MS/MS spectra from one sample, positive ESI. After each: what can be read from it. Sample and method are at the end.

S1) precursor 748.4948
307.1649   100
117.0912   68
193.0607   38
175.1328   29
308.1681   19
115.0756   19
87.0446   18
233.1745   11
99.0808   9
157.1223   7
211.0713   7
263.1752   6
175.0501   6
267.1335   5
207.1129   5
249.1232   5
By mass alone: 157.1223 C9H17O2+, 117.0912 C6H13O2+, 115.0756 C6H11O2+, 99.0808 C6H11O+, 87.0446 C4H7O2+. Retention 5.3 min.

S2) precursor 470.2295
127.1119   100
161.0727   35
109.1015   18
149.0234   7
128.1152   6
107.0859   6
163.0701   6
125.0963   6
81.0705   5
Tentative formulas, best first: C23H37NO7P+ (score 0.28, explains 90%). By mass alone: 127.1119 C8H15O+, 109.1015 C8H13+, 107.0859 C8H11+. Retention 5.3 min.

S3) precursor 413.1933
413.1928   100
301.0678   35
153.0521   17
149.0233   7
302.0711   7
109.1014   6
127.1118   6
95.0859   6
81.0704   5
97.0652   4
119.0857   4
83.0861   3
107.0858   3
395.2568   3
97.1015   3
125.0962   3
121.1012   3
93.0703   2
Tentative composition C22H30NaO6+. Retention 5.4 min.
Peak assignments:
  413.1928 = C22H30NaO6+ precursor
  301.0678 = C14H14NaO6+
  153.0521 = C6H10NaO3+
  149.0233 = C8H5O3+
  127.1118 = C8H15O+
  119.0857 = C9H11+
  109.1014 = C8H13+
  107.0858 = C8H11+
  97.1015 = C7H13+
  97.0652 = C6H9O+
  95.0859 = C7H11+
  93.0703 = C7H9+
  83.0861 = C6H11+
  81.0704 = C6H9+

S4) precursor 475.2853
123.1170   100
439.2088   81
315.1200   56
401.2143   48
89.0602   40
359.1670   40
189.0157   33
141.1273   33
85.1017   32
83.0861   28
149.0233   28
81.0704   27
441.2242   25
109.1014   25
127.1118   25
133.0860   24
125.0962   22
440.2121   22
By mass alone: 141.1273 C9H17O+, 127.1118 C8H15O+, 123.1170 C9H15+, 109.1014 C8H13+, 89.0602 C4H9O2+, 85.1017 C6H13+, 83.0861 C6H11+, 81.0704 C6H9+. Retention 5.4 min.

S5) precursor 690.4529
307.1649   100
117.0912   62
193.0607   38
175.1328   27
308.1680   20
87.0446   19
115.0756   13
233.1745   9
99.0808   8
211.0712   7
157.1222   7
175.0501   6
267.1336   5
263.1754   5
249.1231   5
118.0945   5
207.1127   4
By mass alone: 117.0912 C6H13O2+, 115.0756 C6H11O2+, 99.0808 C6H11O+, 87.0446 C4H7O2+. Retention 5.2 min.

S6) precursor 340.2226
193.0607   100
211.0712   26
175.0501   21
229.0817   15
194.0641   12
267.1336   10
Likely formula C17H26N2O4 ([M+NH4]+, ion C17H30N3O4+). Much of the strong signal is not assigned to this ion. Retention 5.1 min.

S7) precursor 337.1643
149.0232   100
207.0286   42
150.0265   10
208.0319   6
[M+H]+ of C18H24O6; probably Butylphthalyl butylglycolate, CCCCOC(=O)COC(=O)c1ccccc1C(=O)OCCCC or a near isomer. Retention 5.2 min.
Possible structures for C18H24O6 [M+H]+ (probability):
  Butylphthalyl butylglycolate, CCCCOC(=O)COC(=O)c1ccccc1C(=O)OCCCC, p=0.21
  CCCCC(CC)COC(=O)c1ccccc1C(=O)OCC(=O)O (in silico), p=0.03
  none of these, p=0.76
Peak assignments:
  207.0286 = C10H7O5+
  149.0232 = C8H5O3+

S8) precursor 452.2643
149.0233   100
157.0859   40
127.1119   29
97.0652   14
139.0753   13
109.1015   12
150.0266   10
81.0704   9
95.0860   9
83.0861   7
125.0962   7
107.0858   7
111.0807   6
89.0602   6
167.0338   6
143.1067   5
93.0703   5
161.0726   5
Tentative formulas, best first: C24H38NO7+ (score 0.75, explains 89%). Assuming C24H38NO7+: assigned ions: 167.0338 C8H7O4+, 157.0859 C8H13O3+, 149.0233 C8H5O3+, 143.1067 C8H15O2+, 139.0753 C8H11O2+, 127.1119 C8H15O+, 111.0807 C7H11O+, 109.1015 C8H13+, 107.0858 C8H11+, 97.0652 C6H9O+, 95.0860 C7H11+, 93.0703 C7H9+, 83.0861 C6H11+, 81.0704 C6H9+. Retention 5.4 min.

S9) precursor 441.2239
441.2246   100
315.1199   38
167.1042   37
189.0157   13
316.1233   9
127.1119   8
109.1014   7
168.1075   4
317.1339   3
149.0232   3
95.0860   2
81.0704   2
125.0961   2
Likely formula C24H34O6 ([M+Na]+, ion C24H34NaO6+). Retention 5.2 min.
Possible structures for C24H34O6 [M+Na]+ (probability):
  bis(2-ethyl-5-oxohexyl) benzene-1,2-dicarboxylate, CCC(CCC(C)=O)COC(=O)c1ccccc1C(=O)OCC(CC)CCC(C)=O, p=0.46
  dioctanoyl benzene-1,2-dicarboxylate, CCCCCCCC(=O)OC(=O)c1ccccc1C(=O)OC(=O)CCCCCCC, p=0.05
  bis(2-ethylhexanoyl) benzene-1,2-dicarboxylate, CCCCC(CC)C(=O)OC(=O)c1ccccc1C(=O)OC(=O)C(CC)CCCC, p=0.04
  none of these, p=0.45
Peak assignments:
  441.2246 = C24H34NaO6+ precursor
  315.1199 = C16H20NaO5+
  189.0157 = C8H6NaO4+
  167.1042 = C8H16NaO2+
  149.0232 = C8H5O3+
  127.1119 = C8H15O+
  109.1014 = C8H13+
  95.0860 = C7H11+
  81.0704 = C6H9+

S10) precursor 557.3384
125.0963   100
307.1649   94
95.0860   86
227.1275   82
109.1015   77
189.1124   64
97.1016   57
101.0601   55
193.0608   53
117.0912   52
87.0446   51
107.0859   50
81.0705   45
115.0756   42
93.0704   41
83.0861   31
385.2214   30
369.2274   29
By mass alone: 117.0912 C6H13O2+, 115.0756 C6H11O2+, 109.1015 C8H13+, 107.0859 C8H11+, 101.0601 C5H9O2+, 97.1016 C7H13+, 95.0860 C7H11+, 93.0704 C7H9+, 87.0446 C4H7O2+, 83.0861 C6H11+, 81.0705 C6H9+. Retention 5.1 min.

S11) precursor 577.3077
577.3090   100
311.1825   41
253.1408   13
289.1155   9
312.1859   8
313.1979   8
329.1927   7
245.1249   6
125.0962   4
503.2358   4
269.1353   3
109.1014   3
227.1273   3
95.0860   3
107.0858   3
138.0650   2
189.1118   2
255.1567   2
By mass alone: 109.1014 C8H13+, 107.0858 C8H11+, 95.0860 C7H11+. Retention 5.1 min.

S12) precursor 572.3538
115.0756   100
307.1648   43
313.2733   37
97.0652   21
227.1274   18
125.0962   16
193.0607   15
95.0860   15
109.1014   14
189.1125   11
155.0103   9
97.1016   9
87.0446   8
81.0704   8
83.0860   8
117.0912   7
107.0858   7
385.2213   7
Tentative formulas, best first: C28H50N3O9+ (score 0.53, explains 93%). Top candidate: [M+H]+ of C28H49N3O9. Assuming C28H50N3O9+: assigned ions: 385.2213 C20H33O7+, 313.2733 C19H37O3+, 307.1648 C16H23N2O4+, 227.1274 C12H19O4+, 193.0607 C9H9N2O3+, 189.1125 C9H17O4+, 117.0912 C6H13O2+, 115.0756 C6H11O2+, 109.1014 C8H13+, 107.0858 C8H11+, 97.1016 C7H13+, 97.0652 C6H9O+, 95.0860 C7H11+, 87.0446 C4H7O2+, 83.0860 C6H11+, 81.0704 C6H9+. Retention 5.1 min.

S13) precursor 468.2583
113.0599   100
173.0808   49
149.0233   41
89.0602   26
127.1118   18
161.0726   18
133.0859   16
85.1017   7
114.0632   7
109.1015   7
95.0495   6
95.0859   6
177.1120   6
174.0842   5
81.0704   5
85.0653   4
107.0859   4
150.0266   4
Likely formula C24H34O8 ([M+NH4]+, ion C24H38NO8+). Retention 5.4 min.
Peak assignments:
  177.1120 = C8H17O4+
  173.0808 = C8H13O4+
  149.0233 = C8H5O3+
  127.1118 = C8H15O+
  113.0599 = C6H9O2+
  109.1015 = C8H13+
  107.0859 = C8H11+
  95.0859 = C7H11+
  95.0495 = C6H7O+
  89.0602 = C4H9O2+
  85.1017 = C6H13+
  85.0653 = C5H9O+
  81.0704 = C6H9+

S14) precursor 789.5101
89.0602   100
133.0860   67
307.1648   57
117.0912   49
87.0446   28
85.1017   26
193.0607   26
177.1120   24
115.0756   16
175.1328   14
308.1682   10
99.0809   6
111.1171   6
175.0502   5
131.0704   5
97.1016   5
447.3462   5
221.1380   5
By mass alone: 131.0704 C6H11O3+, 117.0912 C6H13O2+, 115.0756 C6H11O2+, 111.1171 C8H15+, 99.0809 C6H11O+, 97.1016 C7H13+, 89.0602 C4H9O2+, 87.0446 C4H7O2+, 85.1017 C6H13+. Retention 5.4 min.

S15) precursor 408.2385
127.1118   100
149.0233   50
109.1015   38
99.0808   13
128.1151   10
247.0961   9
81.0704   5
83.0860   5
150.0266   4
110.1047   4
Tentative formulas, best first: C22H34NO6+ (score 0.72, explains 87%). Assuming C22H34NO6+: main product ions: 247.0961 C14H15O4+, 149.0233 C8H5O3+, 127.1118 C8H15O+, 109.1015 C8H13+, 99.0808 C6H11O+, 83.0860 C6H11+, 81.0704 C6H9+. Retention 5.2 min.

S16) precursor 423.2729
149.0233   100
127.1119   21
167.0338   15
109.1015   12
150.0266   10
Likely formula C24H38O6 ([M+H]+, ion C24H39O6+). Retention 5.3 min.
Possible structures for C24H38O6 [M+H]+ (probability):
  bis(2-ethyl-1-hydroxyhexyl) benzene-1,4-dicarboxylate, CCCCC(CC)C(O)OC(=O)c1ccc(C(=O)OC(O)C(CC)CCCC)cc1, p=0.07
  bis(2-ethylhexyl) benzene-1,3-dicarboperoxoate, CCCCC(CC)COOC(=O)c1cccc(C(=O)OOCC(CC)CCCC)c1, p=0.03
  CCCCCCCCOOC(=O)c1ccccc1C(=O)OOCCCCCCCC (in silico), p=0.03
  dioctan-2-yl benzene-1,2-dicarboperoxoate, CCCCCCC(C)OOC(=O)c1ccccc1C(=O)OOC(C)CCCCCC, p=0.03
  none of these, p=0.84
Peak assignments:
  167.0338 = C8H7O4+
  149.0233 = C8H5O3+
  127.1119 = C8H15O+
  109.1015 = C8H13+

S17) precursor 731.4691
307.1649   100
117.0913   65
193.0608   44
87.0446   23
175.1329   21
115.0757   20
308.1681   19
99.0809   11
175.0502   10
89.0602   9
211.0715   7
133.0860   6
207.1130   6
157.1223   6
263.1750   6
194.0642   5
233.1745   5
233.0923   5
By mass alone: 157.1223 C9H17O2+, 117.0913 C6H13O2+, 115.0757 C6H11O2+, 99.0809 C6H11O+, 89.0602 C4H9O2+, 87.0446 C4H7O2+. Retention 5.4 min.

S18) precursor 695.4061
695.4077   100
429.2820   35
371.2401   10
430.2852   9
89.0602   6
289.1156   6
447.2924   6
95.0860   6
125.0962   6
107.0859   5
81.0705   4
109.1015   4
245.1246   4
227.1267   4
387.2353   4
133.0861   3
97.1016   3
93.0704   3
By mass alone: 109.1015 C8H13+, 107.0859 C8H11+, 97.1016 C7H13+, 95.0860 C7H11+, 93.0704 C7H9+, 89.0602 C4H9O2+, 81.0705 C6H9+. Retention 5.3 min.

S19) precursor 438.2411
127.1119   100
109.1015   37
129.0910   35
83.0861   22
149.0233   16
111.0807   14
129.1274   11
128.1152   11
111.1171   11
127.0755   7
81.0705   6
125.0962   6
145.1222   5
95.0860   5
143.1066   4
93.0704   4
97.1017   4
By mass alone: 145.1222 C8H17O2+, 129.1274 C8H17O+, 129.0910 C7H13O2+, 127.1119 C8H15O+, 127.0755 C7H11O2+, 111.1171 C8H15+, 111.0807 C7H11O+, 109.1015 C8H13+, 83.0861 C6H11+, 81.0705 C6H9+. Retention 5.1 min.

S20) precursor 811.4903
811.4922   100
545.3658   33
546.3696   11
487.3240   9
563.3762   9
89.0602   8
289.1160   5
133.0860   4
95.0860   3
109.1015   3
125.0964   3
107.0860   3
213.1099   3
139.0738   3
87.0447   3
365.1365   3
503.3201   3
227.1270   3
By mass alone: 109.1015 C8H13+, 107.0860 C8H11+, 95.0860 C7H11+, 89.0602 C4H9O2+, 87.0447 C4H7O2+. Retention 5.3 min.

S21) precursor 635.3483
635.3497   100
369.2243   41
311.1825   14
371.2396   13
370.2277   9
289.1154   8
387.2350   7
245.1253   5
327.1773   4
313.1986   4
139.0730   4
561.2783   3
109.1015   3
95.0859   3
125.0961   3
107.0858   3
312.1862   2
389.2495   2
By mass alone: 109.1015 C8H13+, 107.0858 C8H11+, 95.0859 C7H11+. Retention 5.2 min.

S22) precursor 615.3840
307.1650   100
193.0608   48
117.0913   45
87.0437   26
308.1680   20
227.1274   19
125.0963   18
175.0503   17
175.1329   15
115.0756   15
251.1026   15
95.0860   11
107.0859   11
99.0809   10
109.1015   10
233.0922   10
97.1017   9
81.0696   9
By mass alone: 117.0913 C6H13O2+, 115.0756 C6H11O2+, 109.1015 C8H13+, 107.0859 C8H11+, 99.0809 C6H11O+, 97.1017 C7H13+, 95.0860 C7H11+, 87.0437 C4H7O2+, 81.0696 C6H9+. Retention 5.1 min.

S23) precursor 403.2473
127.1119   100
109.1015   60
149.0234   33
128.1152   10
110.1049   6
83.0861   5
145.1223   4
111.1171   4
Tentative formulas, best first: C24H35O5+ (score 0.89, explains 85%). Top candidate: [M+H]+ of C24H34O5. Assuming C24H35O5+: fragments: 149.0234 C8H5O3+, 145.1223 C8H17O2+, 127.1119 C8H15O+, 111.1171 C8H15+, 109.1015 C8H13+, 83.0861 C6H11+. Retention 5.3 min.

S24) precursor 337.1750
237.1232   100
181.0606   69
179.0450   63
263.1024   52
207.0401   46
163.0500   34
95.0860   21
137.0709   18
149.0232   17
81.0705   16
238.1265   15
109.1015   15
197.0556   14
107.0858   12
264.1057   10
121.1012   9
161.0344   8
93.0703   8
Tentative formulas, best first: C17H25N2O5+ (score 0.36, explains 87%). By mass alone: 137.0709 C7H9N2O+, 109.1015 C8H13+, 107.0858 C8H11+, 95.0860 C7H11+, 93.0703 C7H9+, 81.0705 C6H9+. Retention 5.4 min.

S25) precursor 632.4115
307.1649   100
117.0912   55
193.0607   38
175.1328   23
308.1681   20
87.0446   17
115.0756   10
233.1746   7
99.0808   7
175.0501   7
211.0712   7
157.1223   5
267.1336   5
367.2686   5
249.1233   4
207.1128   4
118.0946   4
By mass alone: 157.1223 C9H17O2+, 117.0912 C6H13O2+, 115.0756 C6H11O2+, 99.0808 C6H11O+, 87.0446 C4H7O2+. Retention 5.2 min.

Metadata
Listed for the study as a whole: Homo sapiens, environmental samples
MS platform: Orbitrap (Q-Exactive)
Study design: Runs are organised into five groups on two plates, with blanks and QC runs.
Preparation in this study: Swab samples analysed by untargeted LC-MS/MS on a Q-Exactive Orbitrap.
Material: swab
